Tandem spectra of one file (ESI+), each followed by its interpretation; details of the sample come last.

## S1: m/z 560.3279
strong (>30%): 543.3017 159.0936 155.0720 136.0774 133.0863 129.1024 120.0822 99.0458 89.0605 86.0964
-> The ion is C24H50NO13+. A better scan would help confirm this. Observed at 3.2 min.

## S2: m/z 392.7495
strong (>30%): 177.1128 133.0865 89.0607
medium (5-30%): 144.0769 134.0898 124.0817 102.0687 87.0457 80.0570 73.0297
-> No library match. No confident formula. Fragments with one fitting formula: 144.0769 C5H10N3O2+, 89.0607 C4H9O2+, 73.0297 C3H5O2+. Often a marker: 89.0607 (polyethylene glycol unit); isomers are possible. Observed at 3.7 min.

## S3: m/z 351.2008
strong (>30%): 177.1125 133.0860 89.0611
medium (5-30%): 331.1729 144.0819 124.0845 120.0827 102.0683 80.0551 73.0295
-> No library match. Tentative formulas, best first: C16H31O8+ 0.31. Fragments with one fitting formula: 144.0819 C10H10N+, 89.0611 C4H9O2+, 73.0295 C3H5O2+. Often a marker: 89.0611 (polyethylene glycol unit); isomers are possible. Observed at 3.6 min.

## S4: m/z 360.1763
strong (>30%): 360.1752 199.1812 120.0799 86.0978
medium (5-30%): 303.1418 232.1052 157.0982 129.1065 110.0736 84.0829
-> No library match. No confident formula. Losses from the precursor: C8H13NO5 to 157.0982. Fragments with one fitting formula: 86.0978 C5H12N+. Often a marker: 86.0978 (leucine or isoleucine immonium); isomers are possible. Observed at 3.5 min.

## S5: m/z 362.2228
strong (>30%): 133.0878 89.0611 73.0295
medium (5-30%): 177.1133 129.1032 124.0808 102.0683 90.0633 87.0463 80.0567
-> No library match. No confident formula. Fragments with one fitting formula: 129.1032 C6H13N2O+, 89.0611 C4H9O2+, 73.0295 C3H5O2+. Often a marker: 89.0611 (polyethylene glycol unit); isomers are possible. Observed at 3.6 min.

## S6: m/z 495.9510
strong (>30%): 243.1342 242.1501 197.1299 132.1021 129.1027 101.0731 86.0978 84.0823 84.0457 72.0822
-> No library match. No confident formula. Fragments with one fitting formula: 86.0978 C5H12N+, 84.0457 C4H6NO+. Often a marker: 86.0978 (leucine or isoleucine immonium), 84.0457 (glutamate or glutamine fragment); isomers are possible. Observed at 3.2 min.

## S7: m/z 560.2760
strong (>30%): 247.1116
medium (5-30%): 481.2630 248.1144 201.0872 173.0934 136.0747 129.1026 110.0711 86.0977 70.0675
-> C24H42N5O8S+; most likely C24H41N5O8S as [M+H]+. No structure assigned. Likely class: Polypeptides. Observed at 3.1 min.
Peak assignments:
- m/z 86.0977 C5H12N+
- m/z 110.0711 C5H8N3+
- m/z 129.1026 C6H13N2O+
- m/z 173.0934 C7H13N2O3+
- m/z 201.0872 C8H13N2O4+
Candidates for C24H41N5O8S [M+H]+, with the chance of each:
- CCC(C)C(NC(=O)C(C)NC(=O)C(N)CCC(=O)O)C(=O)N1CCCC1C(=O)NC(CCSC)C(=O)O 0.18
- CSCCC(NC(=O)C1CCCN1C(=O)C(CC(C)C)NC(=O)C(CCC(=O)O)NC(=O)C(C)N)C(=O)O (in silico) 0.05
- CCC(C)C(NC(=O)C(CCC(=O)O)NC(=O)C(C)N)C(=O)N1CCCC1C(=O)NC(CCSC)C(=O)O (in silico) 0.03
- other 0.74

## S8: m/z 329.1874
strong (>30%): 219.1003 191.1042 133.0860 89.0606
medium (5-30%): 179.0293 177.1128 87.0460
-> Tentative composition C19H25N2O3+. A better scan would help confirm this. Observed at 3.5 min.

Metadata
Species: Homo sapiens
MS platform: maXis
Preparation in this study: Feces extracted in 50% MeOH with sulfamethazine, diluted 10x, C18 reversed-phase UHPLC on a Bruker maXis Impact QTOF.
Treatment: with buffer
Clinical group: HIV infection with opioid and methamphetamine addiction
Material: feces
Method: C18 RP-UHPLC, Bruker maXis Impact
Extract: 50% methanol
Title: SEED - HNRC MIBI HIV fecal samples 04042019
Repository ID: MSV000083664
